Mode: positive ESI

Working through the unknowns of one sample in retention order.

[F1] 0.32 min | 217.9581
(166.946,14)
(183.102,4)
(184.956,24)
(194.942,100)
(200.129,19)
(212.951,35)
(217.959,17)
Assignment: Likely inorganic or metal-containing ion.

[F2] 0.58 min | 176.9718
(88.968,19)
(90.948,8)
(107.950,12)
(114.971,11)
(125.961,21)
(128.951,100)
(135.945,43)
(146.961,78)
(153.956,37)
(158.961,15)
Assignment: Likely inorganic or metal-containing ion.

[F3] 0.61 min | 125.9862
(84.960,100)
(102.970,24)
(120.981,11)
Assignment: Probably not a sample metabolite as such: calcium adduct ion, CaC3H4NO2+.

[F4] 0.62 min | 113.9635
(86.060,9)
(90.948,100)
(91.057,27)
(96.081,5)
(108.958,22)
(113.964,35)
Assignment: No confident match or formula.

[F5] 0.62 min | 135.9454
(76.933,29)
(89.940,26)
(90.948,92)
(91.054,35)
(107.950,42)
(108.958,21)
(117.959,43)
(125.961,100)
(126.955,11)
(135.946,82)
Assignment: Likely inorganic or metal-containing ion.

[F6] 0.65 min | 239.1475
(81.070,12) C6H9+ (loss of C4H14O6)
(85.101,6) C6H13+ (loss of C4H10O6)
(89.060,100) C4H9O2+ (loss of C6H14O4)
(95.049,11) C6H7O+ (loss of C4H16O5)
(95.086,20) C7H11+ (loss of C3H12O6)
(105.033,12) C7H5O+ (loss of C3H18O5)
(109.101,6) C8H13+ (loss of C2H10O6)
(133.086,39) C6H13O3+ (loss of C4H10O3)
(221.118,9)
(239.147,6) C10H23O6+ (precursor)
Assignment: Likely pentaethylene glycol, OCCOCCOCCOCCOCCO (C10H22O6, [M+H]+). Class: Organooxygen compounds.
Candidates for C10H22O6 [M+H]+, with the chance of each: pentaethylene glycol, OCCOCCOCCOCCOCCO (0.73); none of these (0.27)

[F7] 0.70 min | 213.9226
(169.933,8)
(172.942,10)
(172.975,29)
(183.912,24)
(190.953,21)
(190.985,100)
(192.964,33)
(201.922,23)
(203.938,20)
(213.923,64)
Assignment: Likely inorganic or metal-containing ion.

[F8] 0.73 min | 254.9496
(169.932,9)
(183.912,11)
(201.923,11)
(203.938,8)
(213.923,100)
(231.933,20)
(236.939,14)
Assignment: Likely inorganic or metal-containing ion.

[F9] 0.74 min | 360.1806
(105.033,37) C7H5O+
(149.060,20) C9H9O2+
(163.075,100) C10H11O2+ (loss of C10H15NO3)
Assignment: Best ion formula, uncertain: C20H26NO5+.
Candidates for C20H22O5 [M+NH4]+, with the chance of each: Di(propylene glycol) dibenzoate, CC(COCC(C)OC(=O)c1ccccc1)OC(=O)c1ccccc1 (0.29); 2-(2-benzoyloxypropoxy)propyl benzoate, CC(COC(=O)c1ccccc1)OCC(C)OC(=O)c1ccccc1 (0.19); 2-(1-benzoyloxypropan-2-yloxy)propyl benzoate, CC(COC(=O)c1ccccc1)OC(C)COC(=O)c1ccccc1 (0.06); 3-(3-benzoyloxypropoxy)propyl benzoate, O=C(OCCCOCCCOC(=O)c1ccccc1)c1ccccc1 (0.04); none of these (0.42)

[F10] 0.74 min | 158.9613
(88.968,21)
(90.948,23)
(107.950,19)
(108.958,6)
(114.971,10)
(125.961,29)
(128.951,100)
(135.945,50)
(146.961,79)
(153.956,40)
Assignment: Likely inorganic or metal-containing ion.

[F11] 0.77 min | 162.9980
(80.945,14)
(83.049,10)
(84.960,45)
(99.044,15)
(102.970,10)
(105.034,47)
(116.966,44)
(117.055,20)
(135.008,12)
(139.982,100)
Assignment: Likely inorganic or metal-containing ion. A better scan would help confirm this.

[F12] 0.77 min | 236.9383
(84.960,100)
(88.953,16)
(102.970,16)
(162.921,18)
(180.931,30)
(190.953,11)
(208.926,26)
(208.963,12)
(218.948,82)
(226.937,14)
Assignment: Likely inorganic or metal-containing ion.

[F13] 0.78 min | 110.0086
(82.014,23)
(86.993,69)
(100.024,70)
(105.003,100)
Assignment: Probably not a sample metabolite as such: magnesium adduct ion, MgC3H4NO2+.

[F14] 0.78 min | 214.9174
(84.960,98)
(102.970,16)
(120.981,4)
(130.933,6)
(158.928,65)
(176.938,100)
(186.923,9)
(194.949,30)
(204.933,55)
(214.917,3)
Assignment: Likely inorganic or metal-containing ion.

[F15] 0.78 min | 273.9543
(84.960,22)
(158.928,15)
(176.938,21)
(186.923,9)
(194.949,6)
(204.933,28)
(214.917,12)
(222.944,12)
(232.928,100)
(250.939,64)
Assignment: Likely inorganic or metal-containing ion.

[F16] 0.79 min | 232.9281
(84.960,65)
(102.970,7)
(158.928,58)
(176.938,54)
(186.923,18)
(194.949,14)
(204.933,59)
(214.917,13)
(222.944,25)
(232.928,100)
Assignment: Likely inorganic or metal-containing ion.

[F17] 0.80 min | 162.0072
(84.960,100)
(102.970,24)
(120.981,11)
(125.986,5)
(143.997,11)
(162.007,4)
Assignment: Likely inorganic or metal-containing ion.

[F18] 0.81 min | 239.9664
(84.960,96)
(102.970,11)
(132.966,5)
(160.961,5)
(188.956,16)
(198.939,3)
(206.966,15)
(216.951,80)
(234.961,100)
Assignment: Likely inorganic or metal-containing ion.

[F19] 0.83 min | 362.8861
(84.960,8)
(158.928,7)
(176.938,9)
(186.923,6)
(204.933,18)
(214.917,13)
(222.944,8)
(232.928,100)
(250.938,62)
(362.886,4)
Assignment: Likely inorganic or metal-containing ion.

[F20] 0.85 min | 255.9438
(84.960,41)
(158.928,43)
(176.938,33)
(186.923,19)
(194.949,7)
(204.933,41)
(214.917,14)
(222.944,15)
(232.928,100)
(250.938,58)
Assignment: Likely inorganic or metal-containing ion.

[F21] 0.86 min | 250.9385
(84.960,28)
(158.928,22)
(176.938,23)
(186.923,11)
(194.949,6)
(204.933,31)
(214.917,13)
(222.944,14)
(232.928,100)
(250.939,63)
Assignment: Likely inorganic or metal-containing ion.

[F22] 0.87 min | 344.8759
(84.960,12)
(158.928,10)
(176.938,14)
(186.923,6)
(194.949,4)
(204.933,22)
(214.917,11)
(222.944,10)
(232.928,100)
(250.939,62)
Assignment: Likely inorganic or metal-containing ion.

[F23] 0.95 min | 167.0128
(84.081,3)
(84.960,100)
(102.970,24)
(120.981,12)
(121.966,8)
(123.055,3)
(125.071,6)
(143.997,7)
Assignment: Likely inorganic or metal-containing ion.

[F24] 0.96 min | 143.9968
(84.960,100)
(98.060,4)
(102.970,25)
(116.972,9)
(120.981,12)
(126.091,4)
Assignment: Likely inorganic or metal-containing ion.

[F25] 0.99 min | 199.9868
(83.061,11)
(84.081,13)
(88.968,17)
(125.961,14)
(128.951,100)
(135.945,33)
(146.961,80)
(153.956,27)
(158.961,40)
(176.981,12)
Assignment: Likely inorganic or metal-containing ion.

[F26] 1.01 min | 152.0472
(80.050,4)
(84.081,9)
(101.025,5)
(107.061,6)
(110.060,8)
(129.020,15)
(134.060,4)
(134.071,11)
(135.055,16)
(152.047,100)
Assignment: Best ion formula, uncertain: C6H11KNO+. Another ion of the same compound would help confirm this.

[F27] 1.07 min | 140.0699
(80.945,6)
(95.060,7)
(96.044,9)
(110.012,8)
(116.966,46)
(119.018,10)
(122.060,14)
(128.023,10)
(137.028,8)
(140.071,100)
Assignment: Best ion formula, uncertain: C7H10NO2+.

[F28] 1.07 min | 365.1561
(84.044,16) C4H6NO+
(126.055,28) C6H8NO2+
(138.055,100) C7H8NO2+
(144.065,16) C6H10NO3+
(162.076,85) C6H12NO4+
(168.066,20) C8H10NO3+ (loss of C6H15NO6)
(186.076,15) C8H12NO4+ (loss of C6H13NO5)
(204.087,14) C8H14NO5+ (loss of C6H11NO4)
(347.145,22) C14H23N2O8+ (loss of H2O)
(365.155,50) C14H25N2O9+ (precursor)
Assignment: Ion C14H25N2O9+, likely [M+H]+ of C14H24N2O9; structure open.
Candidates for C14H26N2O10 [M+H-H2O]+, with the chance of each: CC(=O)NC1C(OC(C(O)CO)C(O)C(N)C=O)OC(CO)C(O)C1O (0.07); beta-glucosaminyl-(1->4)-N-acetyl-glucosamine, CC(=O)NC1C(O)OC(CO)C(OC2OC(CO)C(O)C(O)C2N)C1O (0.05); none of these (0.88)

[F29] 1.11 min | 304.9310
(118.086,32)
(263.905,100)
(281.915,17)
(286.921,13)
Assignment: Likely inorganic or metal-containing ion.

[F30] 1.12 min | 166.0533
(75.027,100) C3H7S+ (loss of C2H5NO3)
(95.060,9)
(102.055,84) C4H8NO2+ (loss of CH4OS)
(103.039,12) C4H7O3+ (loss of CH5NS)
(120.081,7)
(134.023,7)
(142.967,8)
(148.061,15)
(149.027,91) C5H9O3S+ (loss of NH3)
(166.053,68) C5H12NO3S+ (precursor)
Assignment: Likely Methionine sulfoxide, C[S+]([O-])CCC(N)C(=O)O (C5H11NO3S, [M+H]+).
Candidates for C5H11NO3S [M+H]+, with the chance of each: Methionine sulfoxide, C[S+]([O-])CCC(N)C(=O)O (0.85); none of these (0.15)

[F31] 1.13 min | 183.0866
(81.034,28) C5H5O+ (loss of CH10O5)
(83.049,100) C5H7O+ (loss of CH8O5)
(85.029,73) C4H5O2+ (loss of C2H10O4)
(87.044,28) C4H7O2+ (loss of C2H8O4)
(99.044,56) C5H7O2+ (loss of CH8O4)
(103.039,22) C4H7O3+ (loss of C2H8O3)
(111.044,90) C6H7O2+ (loss of H8O4)
(113.964,27)
(129.055,93) C6H9O3+ (loss of 3 H2O)
(147.065,24) C6H11O4+ (loss of 2 H2O)
Assignment: [M+H]+ of C6H14O6; probably Mannitol, OCC(O)C(O)C(O)C(O)CO or a near isomer.
Candidates for C6H14O6 [M+H]+, with the chance of each: Mannitol, OCC(O)C(O)C(O)C(O)CO (0.72); none of these (0.28)

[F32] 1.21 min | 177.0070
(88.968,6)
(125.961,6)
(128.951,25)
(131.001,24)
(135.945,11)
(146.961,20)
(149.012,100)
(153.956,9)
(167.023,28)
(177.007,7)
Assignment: Likely metal adduct ion.

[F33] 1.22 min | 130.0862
(84.044,10) C4H6NO+ (loss of C2H6O)
(84.081,100) C5H10N+ (loss of CH2O2)
(84.960,3)
(112.087,14)
(130.086,58) C6H12NO2+ (precursor)
Assignment: [M+H]+ of C6H11NO2; best candidate, uncertain: Pipecolic acid, O=C(O)C1CCCCN1.
Candidates for C6H11NO2 [M+H]+, with the chance of each: Pipecolic acid, O=C(O)C1CCCCN1 (0.60); none of these (0.40)

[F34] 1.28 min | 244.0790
(115.087,12)
(116.070,5) C5H10NO2+ (loss of C3H5NaO4)
(153.102,7)
(154.086,8)
(173.092,5)
(181.097,16)
(220.907,8)
(226.069,100) C8H13NNaO5+ (loss of H2O)
(227.103,6)
(244.079,100) C8H15NNaO6+ (precursor)
Assignment: Ion C8H15NNaO6+, likely [M+Na]+ of C8H15NO6; structure open.
